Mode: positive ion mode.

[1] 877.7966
81.071 (72, C6H9+), 83.086 (49, C6H11+), 95.086 (100, C7H11+), 96.089 (25), 97.102 (34, C7H13+), 109.102 (48, C8H13+), 121.101 (35, C9H13+), 576.506 (35), 577.510 (78, C36H67NO4+•), 578.518 (77, C36H68NO4+), 579.527 (65), 580.529 (49), 603.527 (39), 604.529 (46)
Assignment: Ion formula probably C54H105N2O6+. Another ion of the same compound would help confirm this. Observed at 31.7 min.

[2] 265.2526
81.071 (61, C6H9+), 83.086 (64, C6H11+), 93.070 (26, C7H9+), 95.086 (75, C7H11+), 97.102 (65, C7H13+), 107.086 (29, C8H11+), 109.102 (50, C8H13+), 111.117 (32, C8H15+), 121.101 (51, C9H13+), 135.117 (55, C10H15+), 149.132 (43, C11H17+), 163.148 (27, C12H19+), 247.242 (86), 265.252 (100, C18H33O+ precursor)
Assignment: Ion formula C18H33O+; adduct and structure open. Likely class: Fatty Acyls. Observed at 31.7 min.

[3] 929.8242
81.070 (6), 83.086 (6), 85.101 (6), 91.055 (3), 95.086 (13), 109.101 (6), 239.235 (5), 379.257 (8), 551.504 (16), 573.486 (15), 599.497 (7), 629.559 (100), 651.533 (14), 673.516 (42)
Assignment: Low-mass fragments fit 109.101 C8H13+, 95.086 C7H11+, 85.101 C6H13+, 83.086 C6H11+, 81.070 C6H9+. Observed at 31.7 min.

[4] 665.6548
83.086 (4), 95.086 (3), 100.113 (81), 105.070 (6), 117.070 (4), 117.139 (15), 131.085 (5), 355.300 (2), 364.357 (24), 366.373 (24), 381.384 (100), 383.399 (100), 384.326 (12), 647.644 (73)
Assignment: Low-mass fragments fit 117.139 C6H17N2+, 105.070 C8H9+, 100.113 C6H14N+. Observed at 31.6 min.

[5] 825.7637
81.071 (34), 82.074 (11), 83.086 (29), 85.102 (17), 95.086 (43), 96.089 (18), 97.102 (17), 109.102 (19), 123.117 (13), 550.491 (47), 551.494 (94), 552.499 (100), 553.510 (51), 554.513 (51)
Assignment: Low-mass fragments fit 123.117 C9H15+, 109.102 C8H13+, 97.102 C7H13+, 95.086 C7H11+, 85.102 C6H13+, 83.086 C6H11+, 81.071 C6H9+. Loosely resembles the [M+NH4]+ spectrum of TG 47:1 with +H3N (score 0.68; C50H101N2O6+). Observed at 31.8 min.

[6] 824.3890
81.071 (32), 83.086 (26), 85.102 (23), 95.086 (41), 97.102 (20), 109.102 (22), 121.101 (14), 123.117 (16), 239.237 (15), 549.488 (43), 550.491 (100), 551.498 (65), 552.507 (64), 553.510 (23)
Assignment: Low-mass fragments fit 123.117 C9H15+, 121.101 C9H13+, 109.102 C8H13+, 97.102 C7H13+, 95.086 C7H11+, 85.102 C6H13+, 83.086 C6H11+, 81.071 C6H9+. Observed at 31.9 min.

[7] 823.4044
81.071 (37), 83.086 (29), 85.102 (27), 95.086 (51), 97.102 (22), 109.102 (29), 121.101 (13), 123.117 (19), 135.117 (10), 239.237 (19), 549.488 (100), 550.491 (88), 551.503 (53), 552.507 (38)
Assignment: Low-mass fragments fit 123.117 C9H15+, 121.101 C9H13+, 109.102 C8H13+, 97.102 C7H13+, 95.086 C7H11+, 85.102 C6H13+, 83.086 C6H11+, 81.071 C6H9+. Observed at 31.6 min.

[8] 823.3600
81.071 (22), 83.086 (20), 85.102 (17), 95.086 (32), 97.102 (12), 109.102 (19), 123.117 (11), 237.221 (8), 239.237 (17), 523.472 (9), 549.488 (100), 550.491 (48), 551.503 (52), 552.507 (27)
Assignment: Low-mass fragments fit 123.117 C9H15+, 109.102 C8H13+, 97.102 C7H13+, 95.086 C7H11+, 85.102 C6H13+, 83.086 C6H11+, 81.071 C6H9+. Observed at 31.6 min.

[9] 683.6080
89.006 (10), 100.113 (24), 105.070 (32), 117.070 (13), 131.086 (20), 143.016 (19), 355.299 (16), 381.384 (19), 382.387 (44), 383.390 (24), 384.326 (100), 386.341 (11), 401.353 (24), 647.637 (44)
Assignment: Low-mass fragments fit 131.086 C10H11+, 117.070 C9H9+, 105.070 C8H9+, 100.113 C6H14N+. Observed at 31.8 min.

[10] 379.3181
83.086 (1, C6H11+), 85.102 (10, C6H13+), 89.060 (26), 90.977 (3), 107.967 (1), 133.086 (14), 144.953 (1), 158.964 (1), 177.112 (2), 239.149 (1), 379.318 (100, C22H44NaO3+ precursor)
Assignment: Ion formula probably C22H44NaO3+. Observed at 31.8 min.

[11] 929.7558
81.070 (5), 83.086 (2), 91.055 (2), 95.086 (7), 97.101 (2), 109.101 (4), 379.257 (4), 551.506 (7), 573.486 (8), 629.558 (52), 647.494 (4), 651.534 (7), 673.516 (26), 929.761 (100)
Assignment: Ion formula C59H102NaO6+; adduct and structure open. Another ion of the same compound would help confirm this. Observed at 31.6 min.

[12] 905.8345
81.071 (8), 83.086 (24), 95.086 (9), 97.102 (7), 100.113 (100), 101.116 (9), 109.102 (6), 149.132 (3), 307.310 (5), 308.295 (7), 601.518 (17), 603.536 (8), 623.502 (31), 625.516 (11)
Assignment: Ion formula probably C57H110NO6+. What was isolated is the M+1 isotope of that ion. Observed at 31.6 min.

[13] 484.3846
83.086 (9, C6H11+), 85.102 (39, C6H13+), 89.060 (100, C4H9O2+), 99.117 (5, C7H15+), 107.071 (2), 117.091 (6, C6H13O2+), 133.086 (67, C6H13O3+), 141.164 (6, C10H21+), 177.112 (17, C8H17O4+), 221.138 (2), 239.149 (2), 327.201 (6), 467.359 (3)
Assignment: [M+NH4]+ of C24H50O8; a weak lead is CCCCCCCCCCOCCOCCOCCOCCOCCOCCOCCO or something close to it. Likely class: Organooxygen compounds. Observed at 31.8 min.
Ranked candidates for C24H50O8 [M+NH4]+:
  54% CCCCCCCCCCOCCOCCOCCOCCOCCOCCOCCO
  46% not listed

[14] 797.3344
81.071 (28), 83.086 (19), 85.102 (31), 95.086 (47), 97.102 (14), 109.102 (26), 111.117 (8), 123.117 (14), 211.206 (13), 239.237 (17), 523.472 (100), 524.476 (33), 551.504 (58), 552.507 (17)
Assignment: Low-mass fragments fit 123.117 C9H15+, 111.117 C8H15+, 109.102 C8H13+, 97.102 C7H13+, 95.086 C7H11+, 85.102 C6H13+, 83.086 C6H11+, 81.071 C6H9+. Observed at 31.7 min.

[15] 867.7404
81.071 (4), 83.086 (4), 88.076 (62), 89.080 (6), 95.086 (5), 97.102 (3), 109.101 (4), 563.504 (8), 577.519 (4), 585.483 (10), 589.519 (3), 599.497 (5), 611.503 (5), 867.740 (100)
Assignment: Ion formula C54H100NaO6+; adduct and structure open. Another ion of the same compound would help confirm this. Observed at 31.8 min.

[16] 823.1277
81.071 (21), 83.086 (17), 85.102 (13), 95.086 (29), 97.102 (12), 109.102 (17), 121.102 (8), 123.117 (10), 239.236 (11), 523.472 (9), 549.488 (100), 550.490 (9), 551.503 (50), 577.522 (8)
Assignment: Low-mass fragments fit 123.117 C9H15+, 121.102 C9H13+, 109.102 C8H13+, 97.102 C7H13+, 95.086 C7H11+, 85.102 C6H13+, 83.086 C6H11+, 81.071 C6H9+. Observed at 31.6 min.

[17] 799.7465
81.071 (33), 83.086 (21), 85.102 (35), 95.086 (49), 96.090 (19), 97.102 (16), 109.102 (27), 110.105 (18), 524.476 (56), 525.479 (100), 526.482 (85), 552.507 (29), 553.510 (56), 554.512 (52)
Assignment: Low-mass fragments fit 109.102 C8H13+, 97.102 C7H13+, 95.086 C7H11+, 85.102 C6H13+, 83.086 C6H11+, 81.071 C6H9+. Observed at 31.6 min.

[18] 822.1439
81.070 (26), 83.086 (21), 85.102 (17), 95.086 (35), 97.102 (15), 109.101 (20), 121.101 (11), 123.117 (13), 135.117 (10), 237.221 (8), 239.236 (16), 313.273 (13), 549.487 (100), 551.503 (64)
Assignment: Low-mass fragments fit 123.117 C9H15+, 121.101 C9H13+, 109.101 C8H13+, 97.102 C7H13+, 95.086 C7H11+, 85.102 C6H13+, 83.086 C6H11+, 81.070 C6H9+. Observed at 31.9 min.

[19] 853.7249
81.071 (5, C6H9+), 83.086 (3, C6H11+), 95.086 (8, C7H11+), 109.102 (3, C8H13+), 121.101 (1, C9H13+), 549.486 (3, C33H66NaO4+), 551.502 (7, C33H68NaO4+), 571.469 (5), 573.486 (5, C35H66NaO4+), 575.504 (11), 577.522 (4, C37H69O4+), 597.485 (18), 599.504 (4), 853.725 (100, C53H98NaO6+ precursor)
Assignment: Ion formula C53H98NaO6+; adduct and structure open. Likely class: Glycerolipids. Observed at 31.9 min.

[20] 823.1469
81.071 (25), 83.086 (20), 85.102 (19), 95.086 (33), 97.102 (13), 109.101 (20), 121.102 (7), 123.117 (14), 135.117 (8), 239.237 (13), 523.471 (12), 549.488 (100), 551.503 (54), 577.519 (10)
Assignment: Low-mass fragments fit 135.117 C10H15+, 123.117 C9H15+, 121.102 C9H13+, 109.101 C8H13+, 97.102 C7H13+, 95.086 C7H11+, 85.102 C6H13+, 83.086 C6H11+, 81.071 C6H9+. Observed at 31.6 min.

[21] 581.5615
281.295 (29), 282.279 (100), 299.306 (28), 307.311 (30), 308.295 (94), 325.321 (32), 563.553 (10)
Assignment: Ion C36H73N2O3+, likely [M+H]+ of C36H72N2O3; structure open. Observed at 31.7 min.

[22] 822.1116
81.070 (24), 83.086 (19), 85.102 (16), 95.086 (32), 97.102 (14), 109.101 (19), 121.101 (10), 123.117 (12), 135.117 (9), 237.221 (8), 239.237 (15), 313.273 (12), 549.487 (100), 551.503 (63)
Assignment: Low-mass fragments fit 123.117 C9H15+, 121.101 C9H13+, 109.101 C8H13+, 97.102 C7H13+, 95.086 C7H11+, 85.102 C6H13+, 83.086 C6H11+, 81.070 C6H9+. Observed at 31.8 min.

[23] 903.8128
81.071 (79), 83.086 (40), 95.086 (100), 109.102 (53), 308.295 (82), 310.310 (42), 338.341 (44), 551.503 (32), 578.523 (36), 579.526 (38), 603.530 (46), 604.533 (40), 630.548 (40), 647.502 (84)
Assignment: Low-mass fragments fit 109.102 C8H13+, 95.086 C7H11+, 83.086 C6H11+, 81.071 C6H9+. Observed at 31.9 min.

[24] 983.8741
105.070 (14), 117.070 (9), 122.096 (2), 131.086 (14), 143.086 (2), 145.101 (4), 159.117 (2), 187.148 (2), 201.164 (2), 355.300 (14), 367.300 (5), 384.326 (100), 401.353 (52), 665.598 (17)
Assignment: Low-mass fragments fit 131.086 C10H11+, 117.070 C9H9+, 105.070 C8H9+. Observed at 31.6 min.

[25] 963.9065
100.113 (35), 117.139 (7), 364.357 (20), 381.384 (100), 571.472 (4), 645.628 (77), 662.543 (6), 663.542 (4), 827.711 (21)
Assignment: Low-mass fragments fit 117.139 C6H17N2+, 100.113 C6H14N+. Observed at 31.7 min.

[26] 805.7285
81.071 (48, C6H9+), 83.086 (40, C6H11+), 85.102 (29, C6H13+), 95.086 (81, C7H11+), 97.102 (27, C7H13+), 109.102 (37, C8H13+), 121.101 (19, C9H13+), 123.117 (19, C9H15+), 137.133 (14, C10H17+), 239.237 (21), 313.275 (14, C19H37O3+), 523.474 (15, C33H63O4+), 549.488 (100), 551.504 (51, C35H67O4+)
Assignment: Ion formula probably C51H97O6+. Observed at 31.6 min.

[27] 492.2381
91.055 (13, C7H7+), 105.070 (47, C8H9+), 107.049 (54, C7H7O+), 121.065 (27, C8H9O+), 131.085 (11, C10H11+), 133.065 (100, C9H9O+), 145.065 (45, C10H9O+), 147.080 (18, C10H11O+), 159.080 (30, C11H11O+), 163.075 (91, C10H11O2+), 171.080 (11), 189.091 (24, C12H13O2+), 277.120 (8), 295.132 (9)
Assignment: Ion C29H34NO6+, likely [M+NH4]+ of C29H30O6; structure open. Likely class: Benzene and substituted derivatives. Observed at 31.8 min.
Ranked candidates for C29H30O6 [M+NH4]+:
  9% c1ccc(OCC2CO2)c(Cc2cccc(Cc3ccccc3OCC3CO3)c2OCC2CO2)c1
  6% CC(c1ccc(OCC2CO2)cc1)(c1ccc(OCC2CO2)cc1)c1ccc(OCC2CO2)cc1
  4% c1cc(OCC2CO2)ccc1Cc1ccc(Cc2ccc(OCC3CO3)cc2)c(OCC2CO2)c1
  81% not listed

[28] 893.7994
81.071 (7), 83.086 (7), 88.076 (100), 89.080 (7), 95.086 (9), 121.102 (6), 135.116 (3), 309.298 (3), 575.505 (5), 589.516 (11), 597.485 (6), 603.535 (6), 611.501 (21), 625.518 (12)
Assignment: Low-mass fragments fit 121.102 C9H13+, 95.086 C7H11+, 88.076 C4H10NO+, 83.086 C6H11+, 81.071 C6H9+. Observed at 31.9 min.

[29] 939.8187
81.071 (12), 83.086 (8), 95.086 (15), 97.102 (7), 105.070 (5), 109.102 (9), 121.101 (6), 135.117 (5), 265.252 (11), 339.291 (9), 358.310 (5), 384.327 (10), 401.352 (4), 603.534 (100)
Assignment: Low-mass fragments fit 121.101 C9H13+, 109.102 C8H13+, 105.070 C8H9+, 97.102 C7H13+, 95.086 C7H11+, 83.086 C6H11+, 81.071 C6H9+. Observed at 31.7 min.

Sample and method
Organism or sample type: Homo sapiens
MS platform: Exactive (Thermo Scientific)
Strain: HepG2
Treatment: palmitate
Extract: chloroform/methanol
Material: hepatoma cells
Title: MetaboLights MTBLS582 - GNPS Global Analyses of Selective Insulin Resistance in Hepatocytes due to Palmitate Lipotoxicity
